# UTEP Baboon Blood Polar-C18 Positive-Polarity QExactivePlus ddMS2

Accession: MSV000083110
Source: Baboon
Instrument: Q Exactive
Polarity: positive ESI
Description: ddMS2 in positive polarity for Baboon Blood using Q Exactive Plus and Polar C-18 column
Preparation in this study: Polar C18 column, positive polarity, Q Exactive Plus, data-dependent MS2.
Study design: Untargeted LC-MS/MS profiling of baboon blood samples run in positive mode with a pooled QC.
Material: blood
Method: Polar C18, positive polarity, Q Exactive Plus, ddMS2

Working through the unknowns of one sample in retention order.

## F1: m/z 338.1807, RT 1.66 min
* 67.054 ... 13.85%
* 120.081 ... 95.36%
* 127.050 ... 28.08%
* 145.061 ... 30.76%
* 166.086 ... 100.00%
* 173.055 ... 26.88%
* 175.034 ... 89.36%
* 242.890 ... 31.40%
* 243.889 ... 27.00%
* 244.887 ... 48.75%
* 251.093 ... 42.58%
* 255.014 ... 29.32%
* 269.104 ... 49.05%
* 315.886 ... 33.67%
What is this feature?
Ion formula probably C14H28NO8+. This spectrum alone may not be enough to confirm it. Some main peaks are unassigned, so the spectrum may be mixed.

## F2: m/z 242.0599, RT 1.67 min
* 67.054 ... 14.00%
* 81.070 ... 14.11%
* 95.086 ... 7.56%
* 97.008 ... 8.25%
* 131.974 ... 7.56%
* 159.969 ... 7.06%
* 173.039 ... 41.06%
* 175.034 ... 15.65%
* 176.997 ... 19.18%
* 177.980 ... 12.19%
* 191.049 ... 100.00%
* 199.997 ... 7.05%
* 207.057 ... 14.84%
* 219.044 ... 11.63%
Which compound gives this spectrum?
Low-mass fragments fit 95.086 C7H11+, 81.070 C6H9+, 67.054 C5H7+. Formula: undetermined. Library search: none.

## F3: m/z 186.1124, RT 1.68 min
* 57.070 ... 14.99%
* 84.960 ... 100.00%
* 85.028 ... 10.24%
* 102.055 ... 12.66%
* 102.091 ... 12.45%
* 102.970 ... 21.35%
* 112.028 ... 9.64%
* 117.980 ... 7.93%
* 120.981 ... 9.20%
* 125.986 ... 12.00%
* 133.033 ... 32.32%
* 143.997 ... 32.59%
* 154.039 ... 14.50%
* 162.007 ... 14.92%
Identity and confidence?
Ion formula probably C9H16NO3+. This spectrum alone may not be enough to confirm it. Some main peaks are unassigned, so the spectrum may be mixed.

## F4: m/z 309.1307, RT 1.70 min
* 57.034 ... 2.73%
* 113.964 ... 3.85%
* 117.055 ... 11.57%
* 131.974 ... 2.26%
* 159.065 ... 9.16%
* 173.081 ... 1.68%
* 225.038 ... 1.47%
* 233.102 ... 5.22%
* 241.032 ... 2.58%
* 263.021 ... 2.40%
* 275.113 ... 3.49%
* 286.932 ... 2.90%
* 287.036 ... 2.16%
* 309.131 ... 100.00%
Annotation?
Tentatively C=C(C)C(=O)OCCOCCOCCOC(=O)C(=C)C (C14H22O6, [M+Na]+). This ion alone may not settle the call.
Fragment ions: m/z 57.034 C3H5O+; m/z 117.055 C5H9O3+; m/z 159.065 C7H11O4+; m/z 173.081 C8H13O4+; m/z 225.038 C8H10NaO6+ (C6H12 lost); m/z 233.102 C10H17O6+ (C4H5Na lost); m/z 309.131 precursor

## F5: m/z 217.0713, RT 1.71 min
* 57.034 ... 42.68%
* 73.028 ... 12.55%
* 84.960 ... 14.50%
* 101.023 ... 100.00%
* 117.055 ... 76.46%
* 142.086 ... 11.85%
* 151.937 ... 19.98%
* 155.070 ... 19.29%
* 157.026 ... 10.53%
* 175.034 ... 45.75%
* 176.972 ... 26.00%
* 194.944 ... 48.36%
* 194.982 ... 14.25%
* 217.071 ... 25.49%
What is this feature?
Low-mass fragments fit 155.070 C8H11O3+, 117.055 C5H9O3+, 101.023 C4H5O3+, 73.028 C3H5O2+, 57.034 C3H5O+. Formula: undetermined. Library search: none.

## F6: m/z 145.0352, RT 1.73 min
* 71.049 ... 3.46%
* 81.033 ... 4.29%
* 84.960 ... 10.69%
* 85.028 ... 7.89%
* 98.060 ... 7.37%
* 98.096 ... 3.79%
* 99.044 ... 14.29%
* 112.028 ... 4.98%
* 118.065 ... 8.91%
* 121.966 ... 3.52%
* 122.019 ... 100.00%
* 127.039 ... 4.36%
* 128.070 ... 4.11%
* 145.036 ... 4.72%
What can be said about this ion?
Low-mass fragments fit 99.044 C5H7O2+, 85.028 C4H5O2+. Formula: undetermined. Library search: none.

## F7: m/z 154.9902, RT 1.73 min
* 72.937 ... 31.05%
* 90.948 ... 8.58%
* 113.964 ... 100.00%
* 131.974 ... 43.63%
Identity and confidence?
Likely inorganic or metal-containing ion.

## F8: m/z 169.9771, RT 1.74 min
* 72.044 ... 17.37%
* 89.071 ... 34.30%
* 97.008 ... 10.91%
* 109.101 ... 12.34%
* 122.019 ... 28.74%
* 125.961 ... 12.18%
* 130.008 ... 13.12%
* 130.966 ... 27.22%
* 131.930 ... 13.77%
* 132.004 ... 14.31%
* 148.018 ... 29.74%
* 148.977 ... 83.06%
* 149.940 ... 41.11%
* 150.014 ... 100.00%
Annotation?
Formula: undetermined. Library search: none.

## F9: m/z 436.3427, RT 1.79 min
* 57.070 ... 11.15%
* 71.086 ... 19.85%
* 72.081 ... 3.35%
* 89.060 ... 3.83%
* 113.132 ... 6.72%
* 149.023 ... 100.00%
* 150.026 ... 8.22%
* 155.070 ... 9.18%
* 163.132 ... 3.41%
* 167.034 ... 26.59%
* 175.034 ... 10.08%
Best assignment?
Ion C26H46NO4+, likely [M+NH4]+ of C26H42O4; structure open. Class: Benzene and substituted derivatives.
Possible structures for C26H42O4 [M+NH4]+ (probability): 0.11 Dinonyl phthalate, CCCCCCCCCOC(=O)c1ccccc1C(=O)OCCCCCCCCC; 0.05 Octyl decyl phthalate, CCCCCCCCCCOC(=O)c1ccccc1C(=O)OCCCCCCCC; 0.04 1-O-heptyl 2-O-undecyl benzene-1,2-dicarboxylate, CCCCCCCCCCCOC(=O)c1ccccc1C(=O)OCCCCCCC; 0.03 bis(2-ethylheptyl) benzene-1,2-dicarboxylate, CCCCCC(CC)COC(=O)c1ccccc1C(=O)OCC(CC)CCCCC; 0.77 other
Fragment ions: m/z 57.070 C4H9+; m/z 71.086 C5H11+; m/z 113.132 C8H17+; m/z 149.023 C8H5O3+; m/z 155.070 C8H11O3+; m/z 167.034 C8H7O4+

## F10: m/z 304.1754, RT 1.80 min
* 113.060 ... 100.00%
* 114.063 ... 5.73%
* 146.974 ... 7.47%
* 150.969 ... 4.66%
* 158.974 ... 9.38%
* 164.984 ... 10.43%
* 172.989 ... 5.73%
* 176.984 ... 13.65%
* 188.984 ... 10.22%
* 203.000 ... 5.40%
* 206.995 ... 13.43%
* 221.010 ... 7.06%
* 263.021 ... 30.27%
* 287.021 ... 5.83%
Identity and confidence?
Likely C=C(C)C(=O)OCCOCCOCCOC(=O)C(=C)C (C14H22O6, [M+NH4]+).
Possible structures for C14H22O6 [M+NH4]+ (probability): 0.70 C=C(C)C(=O)OCCOCCOCCOC(=O)C(=C)C; 0.30 other
Fragment ions: m/z 113.060 C6H9O2+ from *CCOC(=O)C(=C)C

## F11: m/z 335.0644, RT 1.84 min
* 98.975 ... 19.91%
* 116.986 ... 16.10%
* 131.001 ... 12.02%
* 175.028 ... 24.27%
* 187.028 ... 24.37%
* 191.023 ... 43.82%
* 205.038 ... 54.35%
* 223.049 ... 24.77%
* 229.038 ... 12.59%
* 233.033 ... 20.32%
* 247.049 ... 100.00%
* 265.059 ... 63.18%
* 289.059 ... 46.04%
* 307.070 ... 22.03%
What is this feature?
Likely metal adduct ion.

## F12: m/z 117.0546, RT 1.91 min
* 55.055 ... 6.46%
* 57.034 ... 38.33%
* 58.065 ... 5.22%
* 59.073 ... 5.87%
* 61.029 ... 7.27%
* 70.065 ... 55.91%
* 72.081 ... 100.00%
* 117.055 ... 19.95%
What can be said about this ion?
Losses from the precursor: C2H4O2 to 57.034. Low-mass fragments fit 61.029 C2H5O2+, 57.034 C3H5O+, 55.055 C4H7+. Formula: undetermined. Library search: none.

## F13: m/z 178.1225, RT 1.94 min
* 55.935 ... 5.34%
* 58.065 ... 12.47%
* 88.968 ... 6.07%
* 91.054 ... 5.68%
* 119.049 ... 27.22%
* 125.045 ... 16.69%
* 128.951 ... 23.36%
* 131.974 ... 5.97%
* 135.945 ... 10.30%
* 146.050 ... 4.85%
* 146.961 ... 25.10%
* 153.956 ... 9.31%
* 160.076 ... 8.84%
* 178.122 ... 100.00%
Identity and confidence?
Tentatively trimethyl(phenacyl)azanium, C[N+](C)(C)CC(=O)c1ccccc1 (C11H16NO, [M]+).

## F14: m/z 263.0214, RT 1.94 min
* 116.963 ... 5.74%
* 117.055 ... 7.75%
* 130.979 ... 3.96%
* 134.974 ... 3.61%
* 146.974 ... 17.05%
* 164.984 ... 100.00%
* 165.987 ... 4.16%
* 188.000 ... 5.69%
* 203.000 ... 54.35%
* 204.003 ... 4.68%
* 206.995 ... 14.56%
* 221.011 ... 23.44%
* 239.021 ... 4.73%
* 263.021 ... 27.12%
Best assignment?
Likely iron adduct ion: FeC8H15O6+.

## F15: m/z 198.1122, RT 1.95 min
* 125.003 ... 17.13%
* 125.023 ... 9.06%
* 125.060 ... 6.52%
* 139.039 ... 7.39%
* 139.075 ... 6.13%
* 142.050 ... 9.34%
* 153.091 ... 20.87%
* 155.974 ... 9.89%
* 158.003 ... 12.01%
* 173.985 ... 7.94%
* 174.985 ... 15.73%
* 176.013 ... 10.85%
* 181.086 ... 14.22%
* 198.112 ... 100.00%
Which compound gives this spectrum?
Ion formula probably C10H16NO3+.
Fragment ions: m/z 125.023 C6H5O3+ (C4H11N lost); m/z 125.060 C7H9O2+ (C3H7NO lost); m/z 139.039 C7H7O3+ (C3H9N lost); m/z 139.075 C8H11O2+ (C2H5NO lost); m/z 142.050 C6H8NO3+ (C4H8 lost); m/z 153.091 C9H13O2+ (CH3NO lost); m/z 181.086 C10H13O3+ (NH3 lost); m/z 198.112 precursor
